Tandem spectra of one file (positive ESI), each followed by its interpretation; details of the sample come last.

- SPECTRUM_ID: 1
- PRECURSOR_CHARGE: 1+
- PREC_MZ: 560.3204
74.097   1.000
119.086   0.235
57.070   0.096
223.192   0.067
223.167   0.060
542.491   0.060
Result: By mass alone: 119.086 C9H11+, 57.070 C4H9+. Observed at 5.4 min.

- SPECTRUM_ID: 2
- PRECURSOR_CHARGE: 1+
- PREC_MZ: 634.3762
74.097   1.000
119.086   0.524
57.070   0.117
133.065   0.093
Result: By mass alone: 133.065 C9H9O+, 119.086 C9H11+, 74.097 C4H12N+. Observed at 5.7 min.

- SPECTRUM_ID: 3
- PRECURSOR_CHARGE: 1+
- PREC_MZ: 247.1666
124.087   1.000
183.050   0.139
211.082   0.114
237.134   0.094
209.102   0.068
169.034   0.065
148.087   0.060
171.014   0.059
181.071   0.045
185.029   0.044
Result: Main product ions: 148.087 C8H10N3+, 124.087 C6H10N3+. Best ion formula, uncertain: C12H19N6+. (p = 0.66). Observed at 5.6 min.

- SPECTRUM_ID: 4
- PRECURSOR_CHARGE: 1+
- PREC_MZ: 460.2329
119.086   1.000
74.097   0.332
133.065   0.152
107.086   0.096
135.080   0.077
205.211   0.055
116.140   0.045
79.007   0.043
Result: By mass alone: 119.086 C9H11+, 107.086 C8H11+. Observed at 5.6 min.

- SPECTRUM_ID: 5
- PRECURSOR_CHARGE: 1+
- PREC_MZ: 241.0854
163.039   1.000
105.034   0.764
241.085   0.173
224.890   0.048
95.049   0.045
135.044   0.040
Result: Losses from the precursor: C6H6 to 163.039. Peaks explained: 163.039 C9H7O3+, 135.044 C8H7O2+, 105.034 C7H5O+, 95.049 C6H7O+. [M+H]+ of C15H12O3; best candidate, uncertain: methyl 4-benzoylbenzoate, COC(=O)c1ccc(C(=O)c2ccccc2)cc1. (p = 0.51). Observed at 5.3 min.
Candidates for C15H12O3 [M+H]+, with the chance of each: methyl 4-benzoylbenzoate, COC(=O)c1ccc(C(=O)c2ccccc2)cc1: 0.51 | Cc1cc2ooc2c(C(=O)c2ccccc2)c1C: 0.03 | something else: 0.46

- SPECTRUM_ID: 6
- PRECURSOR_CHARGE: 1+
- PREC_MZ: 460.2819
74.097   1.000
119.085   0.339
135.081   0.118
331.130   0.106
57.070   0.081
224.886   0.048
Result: By mass alone: 135.081 C9H11O+, 119.085 C9H11+, 74.097 C4H12N+. Observed at 5.2 min.

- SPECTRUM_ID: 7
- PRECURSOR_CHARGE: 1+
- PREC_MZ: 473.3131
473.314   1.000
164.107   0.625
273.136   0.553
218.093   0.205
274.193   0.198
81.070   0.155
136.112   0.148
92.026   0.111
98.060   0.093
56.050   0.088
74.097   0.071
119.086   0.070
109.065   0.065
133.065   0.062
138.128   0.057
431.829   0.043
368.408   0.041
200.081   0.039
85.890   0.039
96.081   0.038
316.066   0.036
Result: By mass alone: 164.107 C10H14NO+, 136.112 C9H14N+, 81.070 C6H9+. Observed at 5.3 min.

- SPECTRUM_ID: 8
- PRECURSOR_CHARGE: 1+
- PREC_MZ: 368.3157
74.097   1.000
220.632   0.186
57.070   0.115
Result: Assigned ions: 74.097 C4H12N+, 57.070 C4H9+. Ion formula C22H42NO3+; adduct and structure open. (p = 0.94). Observed at 5.5 min.

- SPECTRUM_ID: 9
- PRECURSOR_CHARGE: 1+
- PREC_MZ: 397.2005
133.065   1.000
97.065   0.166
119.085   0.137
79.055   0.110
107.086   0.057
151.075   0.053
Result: Best ion formula, uncertain: C24H29O5+. This ion alone may not settle the call. (p = 0.85). Observed at 5.5 min.

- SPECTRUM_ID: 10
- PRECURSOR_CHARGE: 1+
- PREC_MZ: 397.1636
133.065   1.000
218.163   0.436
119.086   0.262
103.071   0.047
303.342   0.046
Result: By mass alone: 119.086 C9H11+. Ranked ion formulas (unconfirmed): C15H29N2O8S+ (73% of fragment height). Observed at 5.2 min.

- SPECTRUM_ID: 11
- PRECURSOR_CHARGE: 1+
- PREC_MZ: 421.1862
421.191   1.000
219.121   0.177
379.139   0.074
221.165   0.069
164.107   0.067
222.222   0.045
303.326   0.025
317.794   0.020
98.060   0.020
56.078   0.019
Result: Losses from the precursor: C3H6 to 379.139. By mass alone: 164.107 C10H14NO+, 98.060 C5H8NO+. Ranked ion formulas (unconfirmed): C23H25N4O4+ (68% of fragment height). Observed at 5.5 min.

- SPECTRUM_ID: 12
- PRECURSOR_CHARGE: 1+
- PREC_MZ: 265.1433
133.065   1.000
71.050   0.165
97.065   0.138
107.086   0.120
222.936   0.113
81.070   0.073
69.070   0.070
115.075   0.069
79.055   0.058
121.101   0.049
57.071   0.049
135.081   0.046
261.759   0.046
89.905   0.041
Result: Main product ions: 133.065 C9H9O+, 71.050 C4H7O+. Likely formula C15H20O4 ([M+H]+, ion C15H21O4+). (p = 0.88). Observed at 5.6 min.

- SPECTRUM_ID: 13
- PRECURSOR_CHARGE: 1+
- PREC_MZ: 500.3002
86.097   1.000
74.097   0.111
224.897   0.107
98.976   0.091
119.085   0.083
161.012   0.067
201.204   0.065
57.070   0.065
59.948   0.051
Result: By mass alone: 119.085 C9H11+, 86.097 C5H12N+. Possible markers: 86.097 (leucine or isoleucine immonium). Ranked ion formulas (unconfirmed): C29H42NO6+ (40% of fragment height). Observed at 5.3 min.

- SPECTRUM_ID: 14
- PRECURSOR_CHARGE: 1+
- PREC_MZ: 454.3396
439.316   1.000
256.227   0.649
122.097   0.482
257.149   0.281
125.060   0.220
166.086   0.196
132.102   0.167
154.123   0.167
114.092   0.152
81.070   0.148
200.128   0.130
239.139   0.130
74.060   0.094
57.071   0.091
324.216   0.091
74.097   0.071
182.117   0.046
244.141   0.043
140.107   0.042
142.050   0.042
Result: By mass alone: 132.102 C6H14NO2+, 125.060 C7H9O2+, 122.097 C8H12N+. Observed at 5.6 min.

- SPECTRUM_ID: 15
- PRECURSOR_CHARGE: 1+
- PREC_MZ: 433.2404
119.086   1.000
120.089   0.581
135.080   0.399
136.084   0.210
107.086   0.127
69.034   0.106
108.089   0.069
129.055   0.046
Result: By mass alone: 135.080 C9H11O+, 119.086 C9H11+, 107.086 C8H11+. Observed at 5.2 min.

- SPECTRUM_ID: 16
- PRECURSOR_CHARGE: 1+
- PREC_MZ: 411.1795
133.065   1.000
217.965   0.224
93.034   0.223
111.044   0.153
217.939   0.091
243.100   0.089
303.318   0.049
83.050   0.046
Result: Fragment formulas: 133.065 C9H9O+, 111.044 C6H7O2+, 93.034 C6H5O+. Likely formula C24H26O6 ([M+H]+, ion C24H27O6+). (p = 0.73). Observed at 5.4 min.
Candidates for C24H26O6 [M+H]+, with the chance of each: CCc1ccc(C(=O)OC2COC3C(OC(=O)c4ccc(CC)cc4)COC23)cc1: 0.49 | something else: 0.51

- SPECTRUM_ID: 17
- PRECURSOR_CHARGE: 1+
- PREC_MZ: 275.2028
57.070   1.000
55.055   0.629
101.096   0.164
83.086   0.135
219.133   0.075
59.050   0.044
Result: By mass alone: 101.096 C6H13O+, 83.086 C6H11+. Observed at 5.7 min.

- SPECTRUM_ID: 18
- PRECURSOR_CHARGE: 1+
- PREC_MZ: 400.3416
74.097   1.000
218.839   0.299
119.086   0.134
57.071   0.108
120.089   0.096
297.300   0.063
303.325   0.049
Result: Ranked ion formulas (unconfirmed): C23H46NO4+ (40% of fragment height). Assuming C23H46NO4+: peaks explained: 119.086 C9H11+, 74.097 C4H12N+, 57.071 C4H9+. Observed at 5.6 min.

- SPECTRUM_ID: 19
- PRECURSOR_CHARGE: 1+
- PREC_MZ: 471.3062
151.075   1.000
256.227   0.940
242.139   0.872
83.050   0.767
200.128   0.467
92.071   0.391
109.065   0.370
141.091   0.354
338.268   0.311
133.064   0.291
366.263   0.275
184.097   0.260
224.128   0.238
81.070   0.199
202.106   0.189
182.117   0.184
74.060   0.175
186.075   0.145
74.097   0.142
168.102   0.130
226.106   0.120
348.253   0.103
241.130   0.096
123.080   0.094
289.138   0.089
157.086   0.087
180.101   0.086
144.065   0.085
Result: By mass alone: 109.065 C7H9O+, 92.071 C3H10NO2+, 83.050 C5H7O+. Observed at 5.5 min.

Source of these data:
Source: Bacillus subtilis
MS platform: Q Exactive HF
Preparation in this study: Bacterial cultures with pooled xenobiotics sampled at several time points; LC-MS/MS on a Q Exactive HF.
This injection: method: Q Exactive HF; time: time point 0
Study: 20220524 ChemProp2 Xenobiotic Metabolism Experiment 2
